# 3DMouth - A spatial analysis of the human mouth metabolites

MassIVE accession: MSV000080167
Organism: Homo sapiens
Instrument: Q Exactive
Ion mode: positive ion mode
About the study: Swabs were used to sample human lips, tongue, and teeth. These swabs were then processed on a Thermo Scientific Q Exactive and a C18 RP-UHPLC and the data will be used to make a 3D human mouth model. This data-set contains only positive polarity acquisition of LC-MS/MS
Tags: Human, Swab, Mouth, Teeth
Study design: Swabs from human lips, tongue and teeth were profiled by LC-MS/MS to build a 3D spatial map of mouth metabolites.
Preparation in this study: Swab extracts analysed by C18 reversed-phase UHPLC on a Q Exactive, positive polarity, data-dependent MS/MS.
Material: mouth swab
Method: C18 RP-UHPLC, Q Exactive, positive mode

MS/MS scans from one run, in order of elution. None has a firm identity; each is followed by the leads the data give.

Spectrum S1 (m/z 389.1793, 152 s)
389.178:100[precursor] 149.023:76[C8H5O3+] 155.070:40 173.081:13 167.034:9[C8H7O4+] 217.107:7[C10H17O5+ (C8H12O4 lost)] 111.044:7[C6H7O2+] 114.092:5 158.117:3 83.050:3[C5H7O+] 156.074:3
Interpretation: [M+H]+ of C18H28O9; best candidate, uncertain: 1,4,7,14,17-pentaoxacyclotricosane-8,13,18,23-tetrone, O=C1CCCCC(=O)OCCOC(=O)CCCCC(=O)OCCOCCO1. Confidence 0.63.
Possible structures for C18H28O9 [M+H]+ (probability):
1,4,7,14,17-pentaoxacyclotricosane-8,13,18,23-tetrone, O=C1CCCCC(=O)OCCOC(=O)CCCCC(=O)OCCOCCO1 (0.63)
something else (0.37)

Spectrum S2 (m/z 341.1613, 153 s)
149.071:100[C8H9N2O+ (C10H12N2O2 lost)] 193.097:76[C10H13N2O2+ (C8H8N2O lost)] 175.086:57[C10H11N2O+ (C8H10N2O2 lost)] 123.092:40[C7H11N2+] 103.076:26[C5H11O2+] 341.166:25 89.060:14 114.092:14[C6H12NO+] 109.076:13[C6H9N2+] 229.191:13 133.086:12 194.101:11 167.118:10[C9H15N2O+ (C9H6N2O2 lost)] 150.075:9
Interpretation: Best ion formula, uncertain: C18H21N4O3+. This ion alone may not settle the call. Confidence 0.80.

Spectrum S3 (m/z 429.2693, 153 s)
103.076:100[C5H11O2+] 89.060:92[C4H9O2+] 133.086:47[C6H13O3+] 147.102:24[C7H15O3+] 177.112:9[C8H17O4+] 104.079:6 87.045:6[C4H7O2+] 134.089:4
Interpretation: Likely nonaethylene glycol monomethyl ether, COCCOCCOCCOCCOCCOCCOCCOCCOCCO (C19H40O10, [M+H]+). Class: Organooxygen compounds. Confidence 0.76.
Possible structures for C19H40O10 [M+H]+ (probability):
nonaethylene glycol monomethyl ether, COCCOCCOCCOCCOCCOCCOCCOCCOCCO (0.76)
something else (0.24)

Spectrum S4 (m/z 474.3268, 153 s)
103.076:100[C5H11O2+] 89.060:76[C4H9O2+] 133.086:73[C6H13O3+] 147.101:51[C7H15O3+] 474.327:37[precursor] 429.269:29[C19H41O10+ (C2H7N lost)] 177.112:22[C8H17O4+] 193.097:9 430.273:6 87.044:6[C4H7O2+] 104.079:6 327.200:5[C14H31O8+ (C7H17NO2 lost)] 134.089:5 221.138:4[C10H21O5+]
Interpretation: C21H48NO10+; most likely C21H44O10 as [M+NH4]+. No structure assigned. Class: Organooxygen compounds. This scan alone may not settle the call. Confidence 0.91.

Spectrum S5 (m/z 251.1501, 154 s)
251.150:100[precursor] 100.076:95[C5H10NO+ (C7H9N3O lost)] 234.124:53[C12H16N3O2+ (NH3 lost)] 75.100:33 114.092:29[C6H12NO+ (C6H7N3O lost)] 149.071:18[C8H9N2O+ (C4H10N2O lost)] 103.077:9[C5H11O2+ (C7H8N4 lost)] 123.093:9[C7H11N2+ (C5H8N2O2 lost)] 217.107:8[C11H13N4O+ (CH6O lost)] 173.081:8 178.063:8 235.127:8 192.077:8[C9H10N3O2+ (C3H9N lost)] 101.080:6
Interpretation: C12H19N4O2+; most likely C12H18N4O2 as [M+H]+. No structure assigned. Confidence 0.87.

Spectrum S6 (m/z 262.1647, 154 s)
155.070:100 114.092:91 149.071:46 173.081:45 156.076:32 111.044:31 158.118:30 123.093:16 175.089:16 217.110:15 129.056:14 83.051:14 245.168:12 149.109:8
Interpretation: C12H24NO5+; most likely C12H23NO5 as [M+H]+. No structure assigned.

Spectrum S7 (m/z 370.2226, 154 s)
123.092:100 114.092:80 158.118:77[C8H16NO2+] 149.071:48 297.134:47[C15H21O6+ (C4H11N lost)] 100.076:30 248.139:27 370.223:20[precursor] 89.060:19[C4H9O2+] 133.086:13[C6H13O3+] 173.081:13 117.091:12[C6H13O2+] 75.100:11 155.070:10
Interpretation: Best ion formula, uncertain: C19H32NO6+. This spectrum alone may not be enough to confirm it. Confidence 0.58.

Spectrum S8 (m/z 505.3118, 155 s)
158.118:100[C8H16NO2+] 114.092:41[C6H12NO+] 505.312:35[precursor] 155.070:27 261.133:16[C12H21O6+] 123.092:13[C7H11N2+] 239.089:11[C7H15N2O7+] 173.081:10 159.121:10 111.046:4[C6H7O2+]
Interpretation: Best ion formula, uncertain: C24H45N2O9+. Confidence 0.50.

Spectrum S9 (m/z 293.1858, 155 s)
211.108:100[C10H15N2O3+ (C6H10 lost)] 114.092:71[C6H12NO+ (C10H13NO2 lost)] 123.092:55[C7H11N2+ (C9H14O3 lost)] 202.107:50 123.117:47[C9H15+ (C7H10N2O3 lost)] 102.092:43[C5H12NO+ (C11H13NO2 lost)] 149.071:42[C8H9N2O+ (C8H16O2 lost)] 83.086:41[C6H11+] 293.186:35[precursor] 81.070:30[C6H9+] 158.118:25[C8H16NO2+ (C8H9NO lost)] 216.123:22 143.094:21 193.100:18
Interpretation: Best ion formula, uncertain: C16H25N2O3+. This ion alone may not settle the call. Confidence 0.88.

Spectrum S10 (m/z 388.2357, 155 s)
103.076:100[C5H11O2+] 155.070:53 147.101:47[C7H15O3+] 135.047:24 147.047:17 173.081:16 109.032:10 217.107:9 114.092:8[C6H12NO+] 111.044:8[C6H7O2+] 179.073:7 95.016:6 158.117:6[C8H16NO2+] 104.079:6
Interpretation: Best ion formula, uncertain: C20H30N5O3+. This ion alone may not settle the call. Confidence 0.57.

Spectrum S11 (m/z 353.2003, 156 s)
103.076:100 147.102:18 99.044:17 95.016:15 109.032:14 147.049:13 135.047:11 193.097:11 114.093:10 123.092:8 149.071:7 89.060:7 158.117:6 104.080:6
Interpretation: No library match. No formula scored well. Low-mass fragments fit 114.093 C6H12NO+, 89.060 C4H9O2+.

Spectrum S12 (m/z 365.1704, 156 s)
155.070:100 259.107:95[C14H15N2O3+ (C4H10O3 lost)] 213.102:74[C13H13N2O+ (C5H12O5 lost)] 365.170:58[precursor] 193.097:47[C10H13N2O2+ (C8H12O4 lost)] 175.050:34[C9H7N2O2+ (C9H18O4 lost)] 149.071:28[C8H9N2O+] 215.118:25[C13H15N2O+ (C5H10O5 lost)] 111.044:20[C6H7O2+] 260.111:18 114.092:17[C6H12NO+] 217.107:15[C10H17O5+ (C8H8N2O lost)] 214.105:13 173.081:13
Interpretation: C18H25N2O6+; most likely C18H24N2O6 as [M+H]+. No structure assigned. Confidence 0.88.

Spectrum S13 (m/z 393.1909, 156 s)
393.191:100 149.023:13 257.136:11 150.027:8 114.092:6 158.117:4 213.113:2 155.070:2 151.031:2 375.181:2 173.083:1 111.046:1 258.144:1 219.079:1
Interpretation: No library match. No formula scored well. Mass differences fit H2O to 375.181. Low-mass fragments fit 111.046 C6H7O2+.

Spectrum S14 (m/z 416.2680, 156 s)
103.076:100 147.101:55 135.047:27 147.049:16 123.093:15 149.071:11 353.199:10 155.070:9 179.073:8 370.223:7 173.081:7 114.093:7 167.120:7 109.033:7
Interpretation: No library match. No formula scored well. Low-mass fragments fit 123.093 C7H11N2+, 114.093 C6H12NO+.

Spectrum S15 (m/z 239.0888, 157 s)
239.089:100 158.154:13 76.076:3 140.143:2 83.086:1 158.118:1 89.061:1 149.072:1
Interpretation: The ion is C10H16NaO5+. This ion alone may not settle the call.
